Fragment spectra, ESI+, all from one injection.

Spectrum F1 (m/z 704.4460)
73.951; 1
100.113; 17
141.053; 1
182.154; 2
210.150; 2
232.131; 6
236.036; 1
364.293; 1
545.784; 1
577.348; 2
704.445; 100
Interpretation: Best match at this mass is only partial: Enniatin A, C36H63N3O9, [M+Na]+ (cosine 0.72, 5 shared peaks). Low-mass fragments fit 100.113 C6H14N+. Elutes at 384 s.

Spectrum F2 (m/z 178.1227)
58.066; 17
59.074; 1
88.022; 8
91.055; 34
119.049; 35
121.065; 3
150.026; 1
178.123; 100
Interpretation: Low-mass fragments fit 121.065 C8H9O+, 91.055 C7H7+. Possible markers: 91.055 (benzyl or tropylium). Elutes at 385 s.

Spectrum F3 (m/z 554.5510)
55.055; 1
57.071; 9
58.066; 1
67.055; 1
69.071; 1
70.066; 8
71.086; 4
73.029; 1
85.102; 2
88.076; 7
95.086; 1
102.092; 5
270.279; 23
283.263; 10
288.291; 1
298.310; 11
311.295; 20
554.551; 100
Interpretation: Low-mass fragments fit 102.092 C5H12NO+, 88.076 C4H10NO+, 85.102 C6H13+. Elutes at 385 s.

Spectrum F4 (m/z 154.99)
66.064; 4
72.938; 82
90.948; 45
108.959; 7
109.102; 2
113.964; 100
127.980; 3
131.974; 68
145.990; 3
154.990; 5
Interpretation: Reads as inorganic or metal-containing ion. Confidence 0.80. Elutes at 385 s.

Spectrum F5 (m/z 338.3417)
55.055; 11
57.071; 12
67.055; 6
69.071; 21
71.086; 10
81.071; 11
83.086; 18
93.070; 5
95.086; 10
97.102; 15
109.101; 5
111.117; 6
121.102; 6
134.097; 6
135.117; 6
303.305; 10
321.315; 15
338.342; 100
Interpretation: Low-mass fragments fit 135.117 C10H15+, 134.097 C9H12N+, 121.102 C9H13+, 111.117 C8H15+, 109.101 C8H13+, 97.102 C7H13+, 95.086 C7H11+, 93.070 C7H9+. Elutes at 385 s.

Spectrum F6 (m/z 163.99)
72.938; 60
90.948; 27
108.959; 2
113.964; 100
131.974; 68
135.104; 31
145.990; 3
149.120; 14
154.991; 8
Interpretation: Reads as inorganic or metal-containing ion. Confidence 0.80. Elutes at 386 s.

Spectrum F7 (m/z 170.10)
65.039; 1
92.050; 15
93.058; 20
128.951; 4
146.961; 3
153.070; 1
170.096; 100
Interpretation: Not annotated. Elutes at 387 s.

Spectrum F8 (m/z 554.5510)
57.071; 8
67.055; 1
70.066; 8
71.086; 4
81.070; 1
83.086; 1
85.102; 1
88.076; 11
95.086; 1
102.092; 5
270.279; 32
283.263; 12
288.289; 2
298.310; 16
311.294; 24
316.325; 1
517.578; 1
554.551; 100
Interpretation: Low-mass fragments fit 102.092 C5H12NO+, 88.076 C4H10NO+. Elutes at 387 s.

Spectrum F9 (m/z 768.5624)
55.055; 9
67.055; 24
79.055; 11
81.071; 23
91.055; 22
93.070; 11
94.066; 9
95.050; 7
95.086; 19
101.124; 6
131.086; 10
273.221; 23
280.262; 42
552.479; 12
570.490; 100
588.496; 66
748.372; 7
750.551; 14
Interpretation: Low-mass fragments fit 131.086 C10H11+, 95.050 C6H7O+, 94.066 C6H8N+, 93.070 C7H9+, 91.055 C7H7+. Possible markers: 91.055 (benzyl or tropylium). Elutes at 387 s.

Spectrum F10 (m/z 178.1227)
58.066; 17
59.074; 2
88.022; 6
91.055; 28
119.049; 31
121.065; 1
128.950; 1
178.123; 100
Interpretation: Low-mass fragments fit 91.055 C7H7+. Possible markers: 91.055 (benzyl or tropylium). Elutes at 387 s.

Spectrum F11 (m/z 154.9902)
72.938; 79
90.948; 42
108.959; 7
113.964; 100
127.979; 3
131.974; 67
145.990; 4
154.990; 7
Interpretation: Reads as inorganic or metal-containing ion. Confidence 0.80. Elutes at 388 s.

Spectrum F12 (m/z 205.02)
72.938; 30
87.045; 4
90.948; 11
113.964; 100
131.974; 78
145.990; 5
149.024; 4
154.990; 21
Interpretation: Reads as inorganic or metal-containing ion. Confidence 0.80. Elutes at 388 s.

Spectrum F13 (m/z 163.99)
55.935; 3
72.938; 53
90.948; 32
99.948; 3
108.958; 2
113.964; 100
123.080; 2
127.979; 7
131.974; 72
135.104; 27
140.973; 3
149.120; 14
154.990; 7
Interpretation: Reads as inorganic or metal-containing ion. Confidence 0.80. Elutes at 388 s.

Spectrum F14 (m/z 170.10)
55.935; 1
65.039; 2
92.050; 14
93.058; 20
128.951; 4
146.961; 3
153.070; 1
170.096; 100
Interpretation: No annotation. Elutes at 389 s.

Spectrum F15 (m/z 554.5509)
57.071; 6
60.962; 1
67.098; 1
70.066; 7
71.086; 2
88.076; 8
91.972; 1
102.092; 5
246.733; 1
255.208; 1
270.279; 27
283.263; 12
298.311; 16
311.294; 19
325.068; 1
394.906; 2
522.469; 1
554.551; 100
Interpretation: Low-mass fragments fit 102.092 C5H12NO+, 88.076 C4H10NO+. Elutes at 389 s.

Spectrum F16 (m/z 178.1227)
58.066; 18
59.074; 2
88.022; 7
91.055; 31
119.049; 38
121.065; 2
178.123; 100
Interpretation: Low-mass fragments fit 121.065 C8H9O+, 91.055 C7H7+. Possible markers: 91.055 (benzyl or tropylium). Elutes at 389 s.

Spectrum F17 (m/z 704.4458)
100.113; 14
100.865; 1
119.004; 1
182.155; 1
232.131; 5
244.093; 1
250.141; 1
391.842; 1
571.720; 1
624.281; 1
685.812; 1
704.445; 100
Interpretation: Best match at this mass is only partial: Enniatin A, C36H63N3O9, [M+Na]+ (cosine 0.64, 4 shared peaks). Low-mass fragments fit 100.113 C6H14N+. Elutes at 389 s.

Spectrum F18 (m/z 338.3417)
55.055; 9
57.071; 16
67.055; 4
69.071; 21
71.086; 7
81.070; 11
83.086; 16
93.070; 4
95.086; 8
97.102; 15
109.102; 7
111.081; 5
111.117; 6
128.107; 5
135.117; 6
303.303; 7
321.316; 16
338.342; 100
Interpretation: Low-mass fragments fit 135.117 C10H15+, 128.107 C7H14NO+, 111.117 C8H15+, 111.081 C7H11O+, 109.102 C8H13+, 97.102 C7H13+, 95.086 C7H11+, 81.070 C6H9+. Elutes at 390 s.

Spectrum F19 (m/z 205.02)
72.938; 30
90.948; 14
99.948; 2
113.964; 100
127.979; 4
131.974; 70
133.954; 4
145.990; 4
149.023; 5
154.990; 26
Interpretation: Reads as inorganic or metal-containing ion. Confidence 0.80. Elutes at 390 s.

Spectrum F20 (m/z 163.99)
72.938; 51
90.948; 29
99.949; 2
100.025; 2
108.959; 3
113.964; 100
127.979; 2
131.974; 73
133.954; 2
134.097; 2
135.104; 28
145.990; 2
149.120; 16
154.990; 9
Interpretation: Reads as inorganic or metal-containing ion. Confidence 0.80. Elutes at 391 s.

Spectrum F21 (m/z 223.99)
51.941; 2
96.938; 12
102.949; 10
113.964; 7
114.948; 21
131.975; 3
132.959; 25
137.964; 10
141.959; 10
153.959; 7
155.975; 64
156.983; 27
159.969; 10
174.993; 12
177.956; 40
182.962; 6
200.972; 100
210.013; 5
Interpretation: Reads as inorganic or metal-containing ion. Confidence 0.80. Elutes at 391 s.

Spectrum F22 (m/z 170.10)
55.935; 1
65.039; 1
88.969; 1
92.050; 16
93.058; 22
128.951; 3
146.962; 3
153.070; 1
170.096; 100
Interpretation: Unknown. Elutes at 391 s.

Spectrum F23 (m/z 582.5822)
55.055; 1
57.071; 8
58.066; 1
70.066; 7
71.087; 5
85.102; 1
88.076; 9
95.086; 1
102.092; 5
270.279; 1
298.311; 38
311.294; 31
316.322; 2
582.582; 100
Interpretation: Low-mass fragments fit 102.092 C5H12NO+. Elutes at 391 s.

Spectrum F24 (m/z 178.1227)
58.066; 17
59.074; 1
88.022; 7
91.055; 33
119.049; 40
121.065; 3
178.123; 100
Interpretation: Low-mass fragments fit 121.065 C8H9O+, 91.055 C7H7+. Possible markers: 91.055 (benzyl or tropylium). Elutes at 392 s.

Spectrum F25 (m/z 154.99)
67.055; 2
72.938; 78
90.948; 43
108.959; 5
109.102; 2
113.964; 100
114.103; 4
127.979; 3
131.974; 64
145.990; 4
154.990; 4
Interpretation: Reads as inorganic or metal-containing ion. Confidence 0.80. Elutes at 392 s.

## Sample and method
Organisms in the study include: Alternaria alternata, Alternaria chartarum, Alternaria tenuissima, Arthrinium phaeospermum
Acquired on: Q Exactive Plus
Preparation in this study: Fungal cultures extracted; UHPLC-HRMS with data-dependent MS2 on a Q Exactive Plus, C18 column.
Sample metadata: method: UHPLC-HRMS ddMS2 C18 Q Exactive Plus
Data set: environmental fungi dataset 01
